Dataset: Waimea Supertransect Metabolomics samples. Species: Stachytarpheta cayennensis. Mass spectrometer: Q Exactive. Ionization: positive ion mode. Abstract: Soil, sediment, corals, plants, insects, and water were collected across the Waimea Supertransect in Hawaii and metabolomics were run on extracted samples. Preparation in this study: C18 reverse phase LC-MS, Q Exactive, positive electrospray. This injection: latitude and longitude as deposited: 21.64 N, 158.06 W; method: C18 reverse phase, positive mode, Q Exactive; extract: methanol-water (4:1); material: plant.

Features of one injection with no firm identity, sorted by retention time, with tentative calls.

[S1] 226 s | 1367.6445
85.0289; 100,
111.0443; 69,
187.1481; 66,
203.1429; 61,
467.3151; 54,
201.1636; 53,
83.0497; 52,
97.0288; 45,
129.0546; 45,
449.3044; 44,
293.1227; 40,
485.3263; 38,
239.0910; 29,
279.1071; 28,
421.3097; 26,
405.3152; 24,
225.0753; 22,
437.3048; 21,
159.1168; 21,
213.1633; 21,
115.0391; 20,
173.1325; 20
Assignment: Best ion formula, uncertain: C64H103O31+.
Annotated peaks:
83.0497: C5H7O+
85.0289: C4H5O2+
97.0288: C5H5O2+
111.0443: C6H7O2+
115.0391: C5H7O3+
129.0546: C6H9O3+
159.1168: C12H15+
173.1325: C13H17+
187.1481: C14H19+
201.1636: C15H21+
203.1429: C14H19O+
213.1633: C16H21+
225.0753: C11H13O5+
239.0910: C12H15O5+
279.1071: C11H19O8+
293.1227: C12H21O8+
405.3152: C29H41O+
421.3097: C29H41O2+
437.3048: C29H41O3+
449.3044: C30H41O3+
467.3151: C30H43O4+
485.3263: C30H45O5+

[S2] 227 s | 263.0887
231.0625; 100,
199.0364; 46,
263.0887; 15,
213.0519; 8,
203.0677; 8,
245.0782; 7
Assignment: Best ion formula, uncertain: C12H16NaO5+. May be an in-source fragment.
Annotated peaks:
203.0677: C10H12NaO3+ (loss of C2H4O2)
231.0625: C11H12NaO4+ (loss of CH4O)
245.0782: C12H14NaO4+ (loss of H2O)
263.0887: C12H16NaO5+ precursor

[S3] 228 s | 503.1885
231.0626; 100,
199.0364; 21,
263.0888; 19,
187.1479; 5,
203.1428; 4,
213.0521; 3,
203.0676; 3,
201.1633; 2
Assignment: Best ion formula, uncertain: C24H32NaO10+.
Annotated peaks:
187.1479: C14H19+
199.0364: C10H8NaO3+
231.0626: C11H12NaO4+
263.0888: C12H16NaO5+

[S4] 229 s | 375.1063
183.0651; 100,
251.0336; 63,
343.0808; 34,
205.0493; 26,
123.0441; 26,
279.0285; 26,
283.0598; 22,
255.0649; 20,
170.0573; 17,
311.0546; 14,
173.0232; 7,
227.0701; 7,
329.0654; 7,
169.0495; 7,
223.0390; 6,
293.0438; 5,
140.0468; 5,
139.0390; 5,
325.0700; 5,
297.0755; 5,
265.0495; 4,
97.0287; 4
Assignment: C19H19O8+; most likely C19H18O8 as [M+H]+. No structure assigned.
Annotated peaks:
97.0287: C5H5O2+
123.0441: C7H7O2+
139.0390: C7H7O3+
169.0495: C8H9O4+
170.0573: C8H10O4+•
183.0651: C9H11O4+ (loss of C10H8O4)
205.0493: C11H9O4+ (loss of C8H10O4)
227.0701: C14H11O3+ (loss of C5H8O5)
255.0649: C15H11O4+ (loss of C4H8O4)
265.0495: C16H9O4+ (loss of C3H10O4)
283.0598: C16H11O5+ (loss of C3H8O3)
297.0755: C17H13O5+ (loss of C2H6O3)
311.0546: C17H11O6+ (loss of C2H8O2)
329.0654: C17H13O7+ (loss of C2H6O)
343.0808: C18H15O7+ (loss of CH4O)

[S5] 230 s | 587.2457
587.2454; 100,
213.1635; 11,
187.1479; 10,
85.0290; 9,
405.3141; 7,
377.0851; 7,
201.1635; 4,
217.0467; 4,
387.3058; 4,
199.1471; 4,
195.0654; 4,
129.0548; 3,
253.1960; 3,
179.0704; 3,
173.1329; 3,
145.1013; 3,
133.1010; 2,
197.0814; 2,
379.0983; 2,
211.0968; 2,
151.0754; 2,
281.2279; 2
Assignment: Best ion formula, uncertain: C29H40NaO11+. This scan alone may not settle the call.
Annotated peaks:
85.0290: C4H5O2+
129.0548: C6H9O3+
133.1010: C10H13+
145.1013: C11H13+
151.0754: C9H11O2+
173.1329: C13H17+
179.0704: C10H11O3+
187.1479: C14H19+
195.0654: C10H11O4+
197.0814: C10H13O4+
201.1635: C15H21+
211.0968: C11H15O4+
213.1635: C16H21+
217.0467: C10H10NaO4+
253.1960: C19H25+
281.2279: C21H29+
377.0851: C16H18NaO9+
587.2454: C29H40NaO11+ precursor

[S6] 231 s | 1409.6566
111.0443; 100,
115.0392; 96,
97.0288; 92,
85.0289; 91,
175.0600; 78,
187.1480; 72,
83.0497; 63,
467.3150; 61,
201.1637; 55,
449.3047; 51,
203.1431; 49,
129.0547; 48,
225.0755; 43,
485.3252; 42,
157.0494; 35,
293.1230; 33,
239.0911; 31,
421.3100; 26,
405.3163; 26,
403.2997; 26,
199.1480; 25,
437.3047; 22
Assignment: Low-mass fragments fit 129.0547 C6H9O3+, 115.0392 C5H7O3+, 111.0443 C6H7O2+, 97.0288 C5H5O2+, 85.0289 C4H5O2+, 83.0497 C5H7O+.

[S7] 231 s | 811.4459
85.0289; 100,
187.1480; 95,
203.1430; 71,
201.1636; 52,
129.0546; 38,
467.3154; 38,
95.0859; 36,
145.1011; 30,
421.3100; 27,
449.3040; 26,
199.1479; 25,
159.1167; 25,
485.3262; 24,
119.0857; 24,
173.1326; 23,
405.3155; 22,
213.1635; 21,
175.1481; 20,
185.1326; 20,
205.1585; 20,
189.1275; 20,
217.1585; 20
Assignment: C42H67O15+; most likely C42H66O15 as [M+H]+. No structure assigned. Likely class: Prenol lipids.
Annotated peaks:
85.0289: C4H5O2+
95.0859: C7H11+
119.0857: C9H11+
129.0546: C6H9O3+
145.1011: C11H13+
159.1167: C12H15+
173.1326: C13H17+
175.1481: C13H19+
185.1326: C14H17+
187.1480: C14H19+
189.1275: C13H17O+
199.1479: C15H19+
201.1636: C15H21+
203.1430: C14H19O+
205.1585: C14H21O+
213.1635: C16H21+
217.1585: C15H21O+
405.3155: C29H41O+
421.3100: C29H41O2+
467.3154: C30H43O4+
485.3262: C30H45O5+

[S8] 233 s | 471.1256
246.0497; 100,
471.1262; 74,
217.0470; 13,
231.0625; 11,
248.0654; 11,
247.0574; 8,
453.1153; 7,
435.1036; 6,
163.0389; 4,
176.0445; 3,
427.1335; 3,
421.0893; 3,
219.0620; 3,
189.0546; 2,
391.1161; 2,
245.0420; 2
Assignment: C22H24NaO10+; most likely C22H24O10 as [M+Na]+. No structure assigned.
Ranked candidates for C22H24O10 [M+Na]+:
COc1cc(C(=O)C(CO)Oc2c(OC)cc(C=CC(=O)O)cc2OC)cc(OC)c1O (in silico), p=22%
other, p=78%
Annotated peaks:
163.0389: C9H7O3+
217.0470: C10H10NaO4+
231.0625: C11H12NaO4+
246.0497: C11H11NaO5+•
247.0574: C11H12NaO5+
248.0654: C11H13NaO5+•
453.1153: C22H22NaO9+ (loss of H2O)
471.1262: C22H24NaO10+ precursor
